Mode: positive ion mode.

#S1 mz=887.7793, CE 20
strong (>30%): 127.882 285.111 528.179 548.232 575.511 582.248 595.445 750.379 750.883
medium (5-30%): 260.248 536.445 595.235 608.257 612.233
The ion is C55H103N2O6+. Another ion of the same compound would help confirm this. Much of the strong signal is not assigned to this ion. It comes off at 493 s.

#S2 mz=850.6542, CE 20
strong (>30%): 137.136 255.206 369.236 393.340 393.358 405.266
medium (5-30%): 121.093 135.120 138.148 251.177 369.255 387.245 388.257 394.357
Not annotated. It comes off at 310 s.

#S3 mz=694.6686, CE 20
strong (>30%): 262.253 [C18H32N+] 280.262 [C18H34NO+] 316.279 676.643 676.671 677.651 [C44H85O4+ (loss of NH3)] 677.677 694.674 [precursor]
medium (5-30%): 281.256 298.267 298.282 658.639 659.658 677.627
Tentatively the lipid Cer 44:1;O3 (C44H87NO4, [M+H]+). This scan alone may not settle the call. Estimated probability 0.54. It comes off at 386 s.

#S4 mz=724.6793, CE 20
strong (>30%): 262.253 [C18H32N+] 280.258 706.666 [C45H88NO4+ (loss of H2O)] 707.681
medium (5-30%): 133.091 246.237 250.248 263.237 [C18H31O+] 263.258 280.277 298.281 688.635 689.663 708.680
C45H90NO5+; most likely C45H89NO5 as [M+H]+. No structure assigned. Estimated probability 0.73. It comes off at 386 s.

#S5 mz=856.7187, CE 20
strong (>30%): 262.252 [C18H32N+] 391.283 [C24H39O4+] 395.365 [C29H47+] 396.376 694.678 [C44H88NO4+]
medium (5-30%): 263.264 297.258 [C22H33+] 307.249 [C16H35O5+] 409.293 657.637 [C41H85O5+] 676.676 [C48H86N+] 677.636 694.649 [C47H84NO2+] 837.697
Ion formula probably C50H98NO9+. This scan alone may not settle the call. Estimated probability 0.73. It comes off at 357 s.

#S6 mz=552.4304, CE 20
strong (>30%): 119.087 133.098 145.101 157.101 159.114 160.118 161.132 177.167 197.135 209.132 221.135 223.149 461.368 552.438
Losses from the precursor: C3H9NO2 to 461.368. It comes off at 322 s.

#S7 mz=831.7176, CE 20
strong (>30%): 151.076 [C9H11O2+] 415.356 [C28H47O2+]
medium (5-30%): 152.078 167.073 175.117 177.091 [C11H13O2+] 191.107 [C12H15O2+] 205.122 [C13H17O2+] 263.210 416.361 431.334 [C31H43O+] 431.351 [C28H47O3+] 431.372 [C32H47+] 831.727 [precursor]
Ion formula probably C56H95O4+. Estimated probability 0.78. It comes off at 561 s.

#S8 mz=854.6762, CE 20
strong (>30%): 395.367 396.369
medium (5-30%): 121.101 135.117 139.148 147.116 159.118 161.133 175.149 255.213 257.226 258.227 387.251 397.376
[M+NH4]+ of C53H86O7; a weak lead is 18:3-Glc-Stigmasterol, CCC=CCC=CCC=CCCCCCCCC(=O)OCC1OC(OC2CCC3(C)C(=CCC4C3CCC3(C)C(C(C)C=CC(CC)C(C)C)CCC43)C2)C(O)C(O)C1O or something close to it. What was isolated is the M+2 isotope of that ion. Estimated probability 0.63. It comes off at 323 s.

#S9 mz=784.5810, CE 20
strong (>30%): 184.072 [C5H15NO4P+]
medium (5-30%): 185.075 784.583 [precursor]
C44H83NO8P+; most likely C44H82NO8P as [M+H]+. No structure assigned. Likely class: Glycerophospholipids. Estimated probability 0.81. It comes off at 262 s.

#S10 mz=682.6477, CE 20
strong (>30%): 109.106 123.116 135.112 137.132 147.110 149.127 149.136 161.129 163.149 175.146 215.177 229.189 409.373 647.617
Ion formula probably C46H84NO2+. Much of the strong signal is not assigned to this ion. It comes off at 490 s.

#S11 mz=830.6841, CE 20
strong (>30%): 395.364 [C29H47+] 396.370 401.286
medium (5-30%): 127.038 [C6H7O3+] 135.118 [C10H15+] 139.146 [C10H19+] 147.115 [C11H15+] 149.131 [C11H17+] 161.131 [C12H17+] 175.146 [C13H19+] 239.234 257.226 [C19H29+] 383.279 [C22H39O5+] 402.294
[M+NH4]+ of C51H88O7; a weak lead is 16:0-Glc-Stigmasterol, CCCCCCCCCCCCCCCC(=O)OCC1OC(OC2CCC3(C)C(=CCC4C3CCC3(C)C(C(C)C=CC(CC)C(C)C)CCC43)C2)C(O)C(O)C1O or something close to it. Likely class: Steroids and steroid derivatives. Estimated probability 0.53. It comes off at 353 s.
Possible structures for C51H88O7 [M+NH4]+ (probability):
- 0.53 16:0-Glc-Stigmasterol, CCCCCCCCCCCCCCCC(=O)OCC1OC(OC2CCC3(C)C(=CCC4C3CCC3(C)C(C(C)C=CC(CC)C(C)C)CCC43)C2)C(O)C(O)C1O
- 0.07 CCCCCCCCCCCCCCCCC(=O)OCC1OC(OC2CCC3(C)C(=CCC4C3CCC3(C)C(C(C)C=CC(C)C(C)C)CCC43)C2)C(O)C(O)C1O
- 0.40 other

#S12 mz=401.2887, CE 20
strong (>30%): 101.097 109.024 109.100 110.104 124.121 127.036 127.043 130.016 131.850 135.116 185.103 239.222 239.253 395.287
The ion is C22H41O6+. May be an in-source fragment. Much of the strong signal is not assigned to this ion. It comes off at 354 s.

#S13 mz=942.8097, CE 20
strong (>30%): 395.365 [C29H47+] 513.406 [C37H53O+]
medium (5-30%): 121.095 127.045 139.147 [C10H19+] 175.148 [C13H19+] 243.207 311.261 396.369 495.405 [C30H55O5+] 495.425 [C34H55O2+] 513.425 [C34H57O3+] 514.416 514.446
C59H108NO7+; most likely C59H104O7 as [M+NH4]+. No structure assigned. Likely class: Steroids and steroid derivatives. Estimated probability 0.75. It comes off at 463 s.
Possible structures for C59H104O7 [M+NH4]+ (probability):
- 0.10 CCCCCCCCCCCCCCCCCCCCCCCCC(=O)OCC1OC(OC2CCC3(C)C(=CCC4C3CCC3(C)C(C(C)C=CC(C)C(C)C)CCC43)C2)C(O)C(O)C1O
- 0.09 CCCCCCCCCCCCCCCCCCCCCCCC(=O)OCC1OC(OC2CCC3(C)C(=CCC4C3CCC3(C)C(C(C)C=CC(CC)C(C)C)CCC43)C2)C(O)C(O)C1O
- 0.04 CCCCCCCCCCC=CCCCCCCCCCCCC(=O)OCC1OC(OC2CCC3(C)C(=CCC4C3CCC3(C)C(C(C)CCC(CC)C(C)C)CCC43)C2)C(O)C(O)C1O
- 0.77 other

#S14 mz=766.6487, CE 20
strong (>30%): 109.101 [C8H13+] 149.133 [C11H17+] 151.075 [C9H11O2+]
medium (5-30%): 107.086 [C8H11+] 121.101 123.117 [C9H15+] 135.116 [C10H15+] 137.132 [C10H17+] 161.133 [C12H17+] 163.149 [C12H19+] 175.147 [C13H19+] 177.164 [C13H21+] 189.164 [C14H21+] 191.107 [C12H15O2+]
C53H84NO2+; most likely C53H80O2 as [M+NH4]+. No structure assigned. Estimated probability 0.85. It comes off at 472 s.
Possible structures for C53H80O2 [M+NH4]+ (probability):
- 0.46 Plastoquinone, CC(C)=CCCC(C)=CCCC(C)=CCCC(C)=CCCC(C)=CCCC(C)=CCCC(C)=CCCC(C)=CCCC(C)=CCC1=CC(=O)C(C)=C(C)C1=O
- 0.04 CC(C)=CCCC(C)=CCCC(C)=CCCC(C)=CCCC(C)=CCCC=C(C)CCC(C)=CCCC(C)=CCCC(C)=CCC1=CC(=O)C(C)=C(C)C1=O
- 0.50 other

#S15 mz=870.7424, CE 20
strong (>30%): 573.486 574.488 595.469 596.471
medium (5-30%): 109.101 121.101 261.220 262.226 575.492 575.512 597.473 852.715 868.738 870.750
The ion is C55H98NO6+. What was isolated is the M+2 isotope of that ion. Estimated probability 0.93. It comes off at 462 s.

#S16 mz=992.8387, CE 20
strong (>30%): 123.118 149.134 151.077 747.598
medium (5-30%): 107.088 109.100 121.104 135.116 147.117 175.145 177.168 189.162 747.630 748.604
Low-mass fragments fit 149.134 C11H17+, 123.118 C9H15+. It comes off at 557 s.

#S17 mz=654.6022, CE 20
strong (>30%): 262.254 [C18H32N+] 636.590 [C40H78NO4+ (loss of H2O)] 637.587
medium (5-30%): 119.084 [C9H11+] 280.257 280.270 281.263 298.276 [C18H36NO2+] 356.349 [C22H46NO2+] 618.582 [C40H76NO3+ (loss of 2 H2O)] 619.582 637.627 638.594 654.598 [precursor]
Ion formula probably C40H80NO5+. This scan alone may not settle the call. Estimated probability 0.87. It comes off at 311 s.

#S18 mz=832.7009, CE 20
strong (>30%): 383.276 397.375 397.391 398.381 [C28H48N+] 401.286
medium (5-30%): 127.035 149.133 [C11H17+] 161.128 239.232 257.219 287.268 397.353 398.480 402.288
The ion is C51H94NO7+. Likely class: Steroids and steroid derivatives. Estimated probability 0.93. It comes off at 373 s.

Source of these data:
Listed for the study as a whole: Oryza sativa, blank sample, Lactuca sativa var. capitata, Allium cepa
Instrument: Waters Xevo G2 Q-Tof
Run details: cultivar: Hakujugemu; organism: Momordica charantia var. pavel; tissue: leaf, stem; growth med: soil (promix and vermiculite)
Project: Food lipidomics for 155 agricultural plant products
